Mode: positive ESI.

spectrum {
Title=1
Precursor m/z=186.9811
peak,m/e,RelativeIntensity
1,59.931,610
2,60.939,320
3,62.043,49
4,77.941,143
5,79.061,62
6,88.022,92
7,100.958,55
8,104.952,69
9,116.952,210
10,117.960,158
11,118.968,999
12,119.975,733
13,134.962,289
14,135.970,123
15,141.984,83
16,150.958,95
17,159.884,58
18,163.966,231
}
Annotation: Reads as inorganic or metal-containing ion. Estimated probability 0.80. Retention time: 3.0 min. CE 57.

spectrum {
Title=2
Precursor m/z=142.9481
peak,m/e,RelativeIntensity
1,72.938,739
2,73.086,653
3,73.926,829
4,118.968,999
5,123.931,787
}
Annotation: Reads as inorganic or metal-containing ion. Estimated probability 0.65. Retention time: 3.0 min. CE 57.

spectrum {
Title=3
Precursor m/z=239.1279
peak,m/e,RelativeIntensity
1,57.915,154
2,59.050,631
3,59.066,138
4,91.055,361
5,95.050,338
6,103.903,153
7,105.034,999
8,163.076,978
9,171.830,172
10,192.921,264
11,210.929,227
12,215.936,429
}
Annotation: Tentative composition C13H19O4+. Estimated probability 0.79. Retention time: 3.1 min. CE 57.
Fragment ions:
  m/z 59.050 C3H7O+ (C10H12O3 lost)
  m/z 91.055 C7H7+ (C6H12O4 lost)
  m/z 95.050 C6H7O+ (C7H12O3 lost)
  m/z 105.034 C7H5O+ (C6H14O3 lost)
  m/z 163.076 C10H11O2+ (C3H8O2 lost)

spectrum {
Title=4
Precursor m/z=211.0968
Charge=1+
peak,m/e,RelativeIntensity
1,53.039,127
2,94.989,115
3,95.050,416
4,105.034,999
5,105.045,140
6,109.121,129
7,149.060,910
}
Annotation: Likely 2-(2-Hydroxyethoxy)ethyl benzoate, O=C(OCCOCCO)c1ccccc1 (C11H14O4, [M+H]+). Estimated probability 0.73. Retention time: 3.1 min. CE 57.
Candidates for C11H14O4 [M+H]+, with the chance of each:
  2-(2-Hydroxyethoxy)ethyl benzoate, O=C(OCCOCCO)c1ccccc1 (0.73)
  other (0.27)
Fragment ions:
  m/z 53.039 C4H5+ (C7H10O4 lost)
  m/z 95.050 C6H7O+ (C5H8O3 lost)
  m/z 105.034 C7H5O+ benzoyl
  m/z 149.060 C9H9O2+ (C2H6O2 lost)

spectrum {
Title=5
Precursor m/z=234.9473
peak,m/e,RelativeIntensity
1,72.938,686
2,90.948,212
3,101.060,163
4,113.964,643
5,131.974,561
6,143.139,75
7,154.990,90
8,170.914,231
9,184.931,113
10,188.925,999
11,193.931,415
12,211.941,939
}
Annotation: Reads as inorganic or metal-containing ion. Estimated probability 0.80. The spectrum may be mixed. Retention time: 3.1 min. CE 57.

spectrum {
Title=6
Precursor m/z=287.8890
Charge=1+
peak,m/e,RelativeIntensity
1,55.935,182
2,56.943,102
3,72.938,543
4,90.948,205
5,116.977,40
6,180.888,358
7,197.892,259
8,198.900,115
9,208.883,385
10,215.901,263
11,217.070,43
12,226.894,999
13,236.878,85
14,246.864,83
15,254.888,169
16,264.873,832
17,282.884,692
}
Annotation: Reads as inorganic or metal-containing ion. Estimated probability 0.80. Retention time: 3.1 min. CE 57.

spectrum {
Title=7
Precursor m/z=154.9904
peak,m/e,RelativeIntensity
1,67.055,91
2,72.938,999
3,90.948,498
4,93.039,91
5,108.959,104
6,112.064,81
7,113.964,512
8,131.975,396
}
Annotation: Reads as inorganic or metal-containing ion. Estimated probability 0.80. Retention time: 3.2 min. CE 57.

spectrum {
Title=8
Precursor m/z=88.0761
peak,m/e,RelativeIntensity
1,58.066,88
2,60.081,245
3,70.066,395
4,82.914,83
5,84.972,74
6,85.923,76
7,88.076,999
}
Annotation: C4H10NO+; most likely C4H9NO as [M+H]+. No structure assigned. Estimated probability 0.74. The spectrum may be mixed. Retention time: 3.2 min. CE 57.
Candidates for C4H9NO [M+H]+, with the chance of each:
  Morpholine, C1COCCN1 (0.48)
  1-ethylaziridin-2-ol, CCN1CC1O (0.05)
  2-(1-Aziridinyl)ethanol, OCCN1CC1 (0.05)
  other (0.42)
Fragment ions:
  m/z 58.066 C3H8N+ (CH2O lost)
  m/z 60.081 C3H10N+ (CO lost)
  m/z 70.066 C4H8N+ (H2O lost)
  m/z 88.076 C4H10NO+ (precursor)

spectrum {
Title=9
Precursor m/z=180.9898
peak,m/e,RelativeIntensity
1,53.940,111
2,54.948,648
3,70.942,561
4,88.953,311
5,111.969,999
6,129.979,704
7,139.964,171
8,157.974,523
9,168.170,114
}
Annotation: Reads as inorganic or metal-containing ion. Estimated probability 0.80. Retention time: 3.3 min. CE 57.

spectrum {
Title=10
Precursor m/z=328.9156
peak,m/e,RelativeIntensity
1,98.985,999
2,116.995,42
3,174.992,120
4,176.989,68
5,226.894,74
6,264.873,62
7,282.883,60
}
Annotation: Reads as inorganic or metal-containing ion. Estimated probability 0.80. The spectrum may be mixed. Retention time: 3.3 min. CE 57.

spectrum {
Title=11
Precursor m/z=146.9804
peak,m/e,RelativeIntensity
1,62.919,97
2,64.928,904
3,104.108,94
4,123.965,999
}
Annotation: Reads as inorganic or metal-containing ion. Estimated probability 0.65. Retention time: 3.4 min. CE 57.

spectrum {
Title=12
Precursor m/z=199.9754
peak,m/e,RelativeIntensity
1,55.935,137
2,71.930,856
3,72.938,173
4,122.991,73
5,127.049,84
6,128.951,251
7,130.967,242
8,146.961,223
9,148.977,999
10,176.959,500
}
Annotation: Reads as inorganic or metal-containing ion. Estimated probability 0.80. Retention time: 3.7 min. CE 57.

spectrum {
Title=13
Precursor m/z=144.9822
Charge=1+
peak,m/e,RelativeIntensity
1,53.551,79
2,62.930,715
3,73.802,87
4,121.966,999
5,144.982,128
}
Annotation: Reads as inorganic or metal-containing ion. Estimated probability 0.80. Retention time: 3.8 min. CE 57.

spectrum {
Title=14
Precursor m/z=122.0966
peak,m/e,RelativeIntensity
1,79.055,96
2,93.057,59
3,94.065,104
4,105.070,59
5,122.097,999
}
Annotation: [M+H]+ of C8H11N; a weak lead is 2-Ethylaniline, CCc1ccccc1N or something close to it. Estimated probability 0.52. Retention time: 3.8 min. CE 57.
Candidates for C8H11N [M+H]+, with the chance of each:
  2-Ethylaniline, CCc1ccccc1N (0.48)
  4-ethylaniline, CCc1ccc(N)cc1 (0.07)
  N-ethylaniline, CCNc1ccccc1 (0.07)
  other (0.38)
Fragment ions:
  m/z 79.055 C6H7+ (C2H5N lost)
  m/z 93.057 C6H7N+•
  m/z 94.065 C6H8N+ (C2H4 lost)
  m/z 105.070 C8H9+ (NH3 lost)
  m/z 122.097 C8H12N+ (precursor)

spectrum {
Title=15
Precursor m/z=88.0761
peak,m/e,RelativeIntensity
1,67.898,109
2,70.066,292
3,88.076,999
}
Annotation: C4H10NO+; most likely C4H9NO as [M+H]+. No structure assigned. A better scan would help confirm this. Estimated probability 0.91. The spectrum may be mixed. Retention time: 3.8 min. CE 57.
Candidates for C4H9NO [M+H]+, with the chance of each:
  Morpholine, C1COCCN1 (0.25)
  2-(1-Aziridinyl)ethanol, OCCN1CC1 (0.07)
  Isobutyramide, CC(C)C(N)=O (0.04)
  other (0.64)
Fragment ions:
  m/z 70.066 C4H8N+ (H2O lost)
  m/z 88.076 C4H10NO+ (precursor)

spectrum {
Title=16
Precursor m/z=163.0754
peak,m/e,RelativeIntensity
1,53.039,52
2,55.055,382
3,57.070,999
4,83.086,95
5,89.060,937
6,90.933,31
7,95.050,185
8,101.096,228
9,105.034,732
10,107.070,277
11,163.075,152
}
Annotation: The ion is C10H11O2+. May be an in-source fragment. The spectrum may be mixed. Retention time: 3.8 min. CE 57.

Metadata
Mass spectrometer: Thermo Q Exactive HF hybrid Orbitrap
Sample metadata: run type: blank
Study: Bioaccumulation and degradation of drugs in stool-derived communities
